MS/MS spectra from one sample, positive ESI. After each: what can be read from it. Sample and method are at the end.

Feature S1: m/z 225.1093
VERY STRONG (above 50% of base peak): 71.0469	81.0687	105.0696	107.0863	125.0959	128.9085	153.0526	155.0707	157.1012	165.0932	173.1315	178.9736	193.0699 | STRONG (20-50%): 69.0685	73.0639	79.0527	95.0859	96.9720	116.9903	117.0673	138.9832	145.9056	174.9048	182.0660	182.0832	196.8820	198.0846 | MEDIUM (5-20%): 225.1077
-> Fragments with one fitting formula: 125.0959 C8H13O+, 95.0859 C7H11+. No confident formula. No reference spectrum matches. It comes off at 22.8 min.

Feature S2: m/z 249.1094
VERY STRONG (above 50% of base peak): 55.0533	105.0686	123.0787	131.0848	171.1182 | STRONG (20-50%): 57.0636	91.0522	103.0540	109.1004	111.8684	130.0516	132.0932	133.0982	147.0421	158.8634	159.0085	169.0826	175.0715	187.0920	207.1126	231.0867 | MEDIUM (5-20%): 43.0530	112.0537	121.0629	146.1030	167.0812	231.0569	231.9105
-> Best ion formula, uncertain: C12H18NaO4+. It comes off at 23.1 min.

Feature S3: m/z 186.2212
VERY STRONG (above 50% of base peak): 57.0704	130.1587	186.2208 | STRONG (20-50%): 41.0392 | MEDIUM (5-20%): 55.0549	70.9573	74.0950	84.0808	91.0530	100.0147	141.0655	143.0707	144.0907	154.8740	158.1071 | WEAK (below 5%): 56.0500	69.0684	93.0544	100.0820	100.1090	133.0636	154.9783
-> The ion is C12H28N+. Likely class: Organonitrogen compounds. A better scan would help confirm this. (p = 0.97). It comes off at 22.8 min.
Fragment ions: 41.0392 = C3H5+; 55.0549 = C4H7+; 57.0704 = C4H9+; 130.1587 = C8H20N+ (loss of C4H8); 186.2208 = precursor

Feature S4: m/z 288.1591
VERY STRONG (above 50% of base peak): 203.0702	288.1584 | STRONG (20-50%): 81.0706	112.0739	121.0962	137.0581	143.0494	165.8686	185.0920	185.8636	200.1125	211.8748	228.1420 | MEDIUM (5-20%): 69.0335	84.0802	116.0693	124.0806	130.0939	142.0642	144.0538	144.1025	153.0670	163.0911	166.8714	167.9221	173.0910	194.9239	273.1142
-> C17H22NO3+; most likely C17H21NO3 as [M+H]+. No structure assigned. Much of the strong signal is not assigned to this ion. It comes off at 23.0 min.

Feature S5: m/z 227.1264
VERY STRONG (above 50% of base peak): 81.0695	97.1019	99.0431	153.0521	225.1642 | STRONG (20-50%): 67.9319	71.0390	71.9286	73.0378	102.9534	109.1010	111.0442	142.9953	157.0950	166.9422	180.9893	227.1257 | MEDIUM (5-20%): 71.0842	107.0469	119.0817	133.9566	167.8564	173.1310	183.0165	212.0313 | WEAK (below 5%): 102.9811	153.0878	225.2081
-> Best ion formula, uncertain: C12H19O4+. This spectrum alone may not be enough to confirm it. Much of the strong signal is not assigned to this ion. It comes off at 22.4 min.

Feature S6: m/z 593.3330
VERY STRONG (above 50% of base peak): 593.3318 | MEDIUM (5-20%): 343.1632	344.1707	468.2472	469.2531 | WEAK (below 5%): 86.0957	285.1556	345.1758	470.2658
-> C33H45N4O6+; most likely C33H44N4O6 as [M+H]+. No structure assigned. Likely class: Tetrapyrroles and derivatives. (p = 0.73). It comes off at 22.7 min.
Structure candidates for C33H44N4O6 [M+H]+, most likely first: CCC1=C(C)C(Cc2[nH]c(C=C3N=C(CC4NC(=O)C(C)C4CC)C(C)=C3CCC(=O)O)c(CCC(=O)O)c2C)NC1=O (in silico): 16%; none of these: 84%
Fragment ions: 343.1632 = C19H23N2O4+; 344.1707 = C19H24N2O4+•; 468.2472 = C26H34N3O5+; 593.3318 = precursor

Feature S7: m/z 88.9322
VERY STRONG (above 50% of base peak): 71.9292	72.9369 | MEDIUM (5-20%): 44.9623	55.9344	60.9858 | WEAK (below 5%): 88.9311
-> Reads as inorganic or metal-containing ion. (p = 0.80). It comes off at 22.5 min.

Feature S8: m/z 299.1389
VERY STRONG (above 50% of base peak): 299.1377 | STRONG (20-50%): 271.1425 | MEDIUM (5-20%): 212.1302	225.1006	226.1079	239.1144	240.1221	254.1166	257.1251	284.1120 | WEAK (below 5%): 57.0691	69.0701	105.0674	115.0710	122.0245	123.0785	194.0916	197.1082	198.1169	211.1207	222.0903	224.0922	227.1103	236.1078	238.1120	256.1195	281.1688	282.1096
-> C17H19N2O3+; most likely C17H18N2O3 as [M+H]+. No structure assigned. (p = 0.73). It comes off at 22.7 min.
Fragment ions: 57.0691 = C4H9+; 69.0701 = C5H9+; 212.1302 = C14H16N2+•; 222.0903 = C15H12NO+ (loss of C2H7NO2); 225.1006 = C14H13N2O+ (loss of C3H6O2); 254.1166 = C16H16NO2+ (loss of CH3NO); 271.1425 = C16H19N2O2+ (loss of CO); 299.1377 = precursor

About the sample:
Sample origin: Homo sapiens
Instrument: 6545 Q-TOF LC/MS
Data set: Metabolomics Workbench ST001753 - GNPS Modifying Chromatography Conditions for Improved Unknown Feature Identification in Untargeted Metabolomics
